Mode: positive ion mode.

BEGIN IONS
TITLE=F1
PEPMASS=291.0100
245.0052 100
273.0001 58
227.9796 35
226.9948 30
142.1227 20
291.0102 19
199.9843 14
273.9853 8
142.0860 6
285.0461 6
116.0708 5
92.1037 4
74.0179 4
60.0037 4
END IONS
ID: Precursor loses H2O to 273.0001, CH2O2 to 245.0052, CH2O2 + H2O to 226.9948. No formula scored well. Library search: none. It comes off at 9.5 min.

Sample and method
Organism: Homo sapiens
Preparation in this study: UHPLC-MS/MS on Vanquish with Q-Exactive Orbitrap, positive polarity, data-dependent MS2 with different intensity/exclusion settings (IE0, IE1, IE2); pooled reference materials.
Sample metadata: material: cord serum; method: LC-MS/MS positive, data-dependent MS2 setting IE2
Project: Metabolomic Profiling of Biological Reference Materials using a Multi-Platform High Resolution Mass Spectrometric Approach
